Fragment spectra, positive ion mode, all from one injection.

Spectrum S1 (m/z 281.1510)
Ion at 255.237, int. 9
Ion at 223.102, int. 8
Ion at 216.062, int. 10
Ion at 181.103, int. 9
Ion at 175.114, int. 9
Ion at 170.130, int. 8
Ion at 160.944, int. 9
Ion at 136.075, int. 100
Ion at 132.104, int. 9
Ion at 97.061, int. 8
No annotation. Retention time: 0.7 min.

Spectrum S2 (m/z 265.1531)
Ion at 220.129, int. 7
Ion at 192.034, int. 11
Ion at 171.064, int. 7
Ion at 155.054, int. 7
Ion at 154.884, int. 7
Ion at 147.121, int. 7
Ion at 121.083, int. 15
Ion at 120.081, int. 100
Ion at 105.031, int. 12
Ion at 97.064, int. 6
By mass alone: 120.081 C8H10N+. Retention time: 1.6 min.

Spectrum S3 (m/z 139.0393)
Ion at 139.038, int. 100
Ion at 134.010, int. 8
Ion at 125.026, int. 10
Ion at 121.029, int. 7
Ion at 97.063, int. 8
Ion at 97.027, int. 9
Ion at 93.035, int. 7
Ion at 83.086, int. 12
Likely formula C7H6O3 ([M+H]+, ion C7H7O3+). Retention time: 1.7 min.

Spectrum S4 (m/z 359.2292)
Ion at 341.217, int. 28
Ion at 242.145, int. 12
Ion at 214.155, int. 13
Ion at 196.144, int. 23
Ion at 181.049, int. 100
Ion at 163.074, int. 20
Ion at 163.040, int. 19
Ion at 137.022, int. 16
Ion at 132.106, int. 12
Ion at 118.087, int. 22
Precursor loses H2O to 341.217. Retention time: 2.0 min.

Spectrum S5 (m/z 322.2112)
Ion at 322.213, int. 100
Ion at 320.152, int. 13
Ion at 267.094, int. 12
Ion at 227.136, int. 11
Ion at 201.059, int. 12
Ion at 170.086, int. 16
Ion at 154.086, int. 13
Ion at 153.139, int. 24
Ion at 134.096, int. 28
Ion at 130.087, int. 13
By mass alone: 154.086 C8H12NO2+, 153.139 C9H17N2+, 134.096 C9H12N+, 130.087 C6H12NO2+. Retention time: 2.0 min.

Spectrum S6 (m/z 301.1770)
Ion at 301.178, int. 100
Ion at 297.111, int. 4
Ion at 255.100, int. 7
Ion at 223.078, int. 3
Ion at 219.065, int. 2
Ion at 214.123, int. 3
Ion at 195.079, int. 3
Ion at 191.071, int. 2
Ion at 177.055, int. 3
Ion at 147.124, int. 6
By mass alone: 147.124 C5H15N4O+. Retention time: 2.2 min.

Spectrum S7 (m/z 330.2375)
Ion at 330.242, int. 9 = C16H32N3O4+ (precursor)
Ion at 285.065, int. 7
Ion at 213.165, int. 15
Ion at 199.147, int. 8 = C15H19+
Ion at 197.053, int. 7
Ion at 193.064, int. 7
Ion at 185.160, int. 9
Ion at 171.148, int. 9 = C9H19N2O+
Ion at 150.064, int. 7
Ion at 149.059, int. 100 = C9H9O2+
Likely formula C16H31N3O4 ([M+H]+, ion C16H32N3O4+). This scan alone may not settle the call. Confidence 0.91. Retention time: 2.4 min.
Ranked candidates for C16H31N3O4 [M+H]+: 6% Val-Val-Ile, CCC(C)C(NC(=O)C(NC(=O)C(N)C(C)C)C(C)C)C(=O)O; 5% Val-Val-Leu, CC(C)CC(NC(=O)C(NC(=O)C(N)C(C)C)C(C)C)C(=O)O; 89% none of these

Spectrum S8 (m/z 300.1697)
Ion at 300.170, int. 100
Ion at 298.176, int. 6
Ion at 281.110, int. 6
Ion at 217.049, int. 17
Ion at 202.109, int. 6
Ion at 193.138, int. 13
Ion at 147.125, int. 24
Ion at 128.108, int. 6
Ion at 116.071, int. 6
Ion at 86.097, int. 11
By mass alone: 116.071 C5H10NO2+, 86.097 C5H12N+. Retention time: 2.4 min.

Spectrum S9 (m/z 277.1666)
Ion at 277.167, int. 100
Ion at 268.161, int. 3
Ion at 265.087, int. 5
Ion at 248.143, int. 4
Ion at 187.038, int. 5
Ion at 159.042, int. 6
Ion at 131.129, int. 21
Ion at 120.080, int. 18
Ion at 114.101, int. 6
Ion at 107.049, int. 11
By mass alone: 131.129 C5H15N4+. Retention time: 2.5 min.

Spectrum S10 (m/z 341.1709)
Ion at 339.181, int. 14
Ion at 339.111, int. 11
Ion at 208.092, int. 12
Ion at 182.081, int. 77 = C9H12NO3+
Ion at 164.070, int. 48 = C9H10NO2+
Ion at 163.074, int. 100
Ion at 136.075, int. 28 = C8H10NO+
Ion at 126.094, int. 15
Ion at 105.034, int. 30 = C7H5O+
Ion at 83.084, int. 13
Tentative composition C16H25N2O6+. Another ion of the same compound would help confirm this. Confidence 0.65. Retention time: 2.7 min.

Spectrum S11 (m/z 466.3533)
Ion at 464.262, int. 5
Ion at 464.226, int. 5
Ion at 449.343, int. 32
Ion at 448.341, int. 100 = C27H46NO4+ (H2O lost)
Ion at 431.329, int. 16
Ion at 430.332, int. 63 = C27H44NO3+ (2 H2O lost)
Ion at 384.288, int. 6 = C25H38NO2+ (C2H10O3 lost)
Ion at 274.226, int. 7
Ion at 273.219, int. 40
Ion at 161.132, int. 17 = C12H17+
Tentative composition C27H48NO5+. Another ion of the same compound would help confirm this. Confidence 0.81. Retention time: 3.5 min.

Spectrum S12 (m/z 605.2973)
Ion at 605.301, int. 22 = C33H41N4O7+ (precursor)
Ion at 482.141, int. 22
Ion at 330.099, int. 28 = C20H14N2O3+•
Ion at 317.151, int. 65 = C20H19N3O+•
Ion at 316.140, int. 31
Ion at 315.136, int. 100 = C20H17N3O+•
Ion at 313.119, int. 27 = C17H17N2O4+
Ion at 301.150, int. 17 = C12H21N4O5+
Ion at 293.172, int. 16 = C15H23N3O3+•
Ion at 180.103, int. 20
Tentative composition C33H41N4O7+. Confidence 0.57. Retention time: 3.7 min.

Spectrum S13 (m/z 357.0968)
Ion at 355.283, int. 24
Ion at 340.094, int. 27 = C19H16O6+•
Ion at 339.085, int. 84 = C19H15O6+ (H2O lost)
Ion at 321.075, int. 100 = C19H13O5+ (2 H2O lost)
Ion at 306.053, int. 20 = C18H10O5+•
Ion at 297.074, int. 10 = C17H13O5+ (C2H4O2 lost)
Ion at 258.095, int. 13
Ion at 253.076, int. 11
Ion at 237.093, int. 13
Ion at 105.033, int. 11 = C7H5O+
Likely formula C19H16O7 ([M+H]+, ion C19H17O7+). Confidence 0.75. Retention time: 3.9 min.
Ranked candidates for C19H16O7 [M+H]+: 5% Komodoquinone B, CC1(O)Cc2c(O)c3c(c(O)c2C(O)C1)C(=O)c1c(O)cccc1C3=O; 4% COc1cccc2c1C(=O)c1c(O)c3c(c(O)c1C2=O)CC(O)CC3O; 4% beta1-Rhodomycinon, CC1(O)CCc2c(O)c3c(c(O)c2C1O)C(=O)c1cccc(O)c1C3=O; 87% none of these

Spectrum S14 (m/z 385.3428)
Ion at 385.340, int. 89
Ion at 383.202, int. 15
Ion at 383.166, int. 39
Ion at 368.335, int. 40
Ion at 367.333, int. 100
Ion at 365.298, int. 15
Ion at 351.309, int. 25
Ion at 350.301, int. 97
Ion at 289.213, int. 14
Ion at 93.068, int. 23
No annotation. Retention time: 4.5 min.

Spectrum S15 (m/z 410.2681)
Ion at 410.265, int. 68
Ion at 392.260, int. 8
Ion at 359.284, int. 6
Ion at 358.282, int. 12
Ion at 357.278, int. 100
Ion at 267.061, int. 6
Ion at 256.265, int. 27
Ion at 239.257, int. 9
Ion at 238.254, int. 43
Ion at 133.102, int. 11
Tentative composition C19H41NO6P+. This scan alone may not settle the call. Retention time: 5.2 min.

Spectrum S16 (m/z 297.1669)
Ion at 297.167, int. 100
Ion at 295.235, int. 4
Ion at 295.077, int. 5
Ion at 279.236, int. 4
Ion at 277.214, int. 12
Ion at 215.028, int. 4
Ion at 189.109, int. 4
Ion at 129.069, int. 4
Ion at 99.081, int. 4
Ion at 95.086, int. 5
By mass alone: 129.069 C10H9+, 95.086 C7H11+. Retention time: 5.9 min.

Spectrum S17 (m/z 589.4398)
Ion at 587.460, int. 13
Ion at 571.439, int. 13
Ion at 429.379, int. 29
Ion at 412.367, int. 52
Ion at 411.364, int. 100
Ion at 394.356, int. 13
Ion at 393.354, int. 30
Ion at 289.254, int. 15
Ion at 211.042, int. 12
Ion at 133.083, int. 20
No confident match or formula. Retention time: 7.1 min.

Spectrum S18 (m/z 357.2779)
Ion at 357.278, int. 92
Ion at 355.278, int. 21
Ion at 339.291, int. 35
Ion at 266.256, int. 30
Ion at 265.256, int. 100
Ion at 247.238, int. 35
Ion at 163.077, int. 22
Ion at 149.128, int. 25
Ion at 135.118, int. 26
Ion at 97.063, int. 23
The ion is C24H37O2+. This scan alone may not settle the call. Much of the strong signal is not assigned to this ion. Retention time: 7.2 min.

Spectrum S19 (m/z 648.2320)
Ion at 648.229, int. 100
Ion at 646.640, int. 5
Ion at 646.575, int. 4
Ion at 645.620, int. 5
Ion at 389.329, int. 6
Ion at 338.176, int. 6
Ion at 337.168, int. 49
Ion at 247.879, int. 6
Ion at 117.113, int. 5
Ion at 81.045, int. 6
By mass alone: 117.113 C4H13N4+, 81.045 C4H5N2+. Retention time: 9.7 min.

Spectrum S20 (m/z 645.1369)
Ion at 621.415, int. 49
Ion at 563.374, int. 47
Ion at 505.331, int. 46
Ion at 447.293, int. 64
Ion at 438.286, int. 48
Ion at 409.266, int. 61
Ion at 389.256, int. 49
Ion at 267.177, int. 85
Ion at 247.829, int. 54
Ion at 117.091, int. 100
By mass alone: 117.091 C6H13O2+. Retention time: 9.7 min.

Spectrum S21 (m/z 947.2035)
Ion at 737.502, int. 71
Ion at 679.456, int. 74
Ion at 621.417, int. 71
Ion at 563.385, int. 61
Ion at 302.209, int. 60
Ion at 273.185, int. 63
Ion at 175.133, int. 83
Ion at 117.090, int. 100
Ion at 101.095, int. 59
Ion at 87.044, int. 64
By mass alone: 87.044 C4H7O2+. Retention time: 9.8 min.

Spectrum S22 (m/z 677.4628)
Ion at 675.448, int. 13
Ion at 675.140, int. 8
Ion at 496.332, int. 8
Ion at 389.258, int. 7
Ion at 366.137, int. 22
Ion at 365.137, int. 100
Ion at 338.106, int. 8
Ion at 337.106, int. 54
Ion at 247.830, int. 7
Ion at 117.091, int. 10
By mass alone: 117.091 C6H13O2+. Retention time: 10.2 min.

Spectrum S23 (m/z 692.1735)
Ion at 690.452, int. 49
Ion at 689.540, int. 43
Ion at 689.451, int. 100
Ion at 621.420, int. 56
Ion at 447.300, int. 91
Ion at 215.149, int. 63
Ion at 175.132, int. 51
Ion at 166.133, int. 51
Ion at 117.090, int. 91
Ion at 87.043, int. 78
By mass alone: 166.133 C9H16N3+, 87.043 C4H7O2+. Retention time: 10.6 min.

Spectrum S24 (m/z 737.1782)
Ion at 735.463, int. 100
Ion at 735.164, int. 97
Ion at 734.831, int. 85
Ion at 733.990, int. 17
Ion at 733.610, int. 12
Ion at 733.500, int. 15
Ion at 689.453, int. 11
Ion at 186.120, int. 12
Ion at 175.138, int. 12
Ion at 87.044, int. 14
By mass alone: 87.044 C4H7O2+. Retention time: 11.0 min.

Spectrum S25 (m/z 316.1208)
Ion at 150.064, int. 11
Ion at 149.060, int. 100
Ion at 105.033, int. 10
Tentative formulas, best first: C14H22NO5S+ (63% of fragment height). Retention time: 12.1 min.

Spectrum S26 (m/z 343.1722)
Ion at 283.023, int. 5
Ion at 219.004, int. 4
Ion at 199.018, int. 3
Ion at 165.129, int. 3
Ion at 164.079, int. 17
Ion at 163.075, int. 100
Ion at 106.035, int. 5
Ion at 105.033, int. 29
Unknown. Retention time: 12.6 min.

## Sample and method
Organism or sample type: Homo sapiens
Mass spectrometer: maXis
This injection: material: feces
Title: Danone fermentation study
Accession: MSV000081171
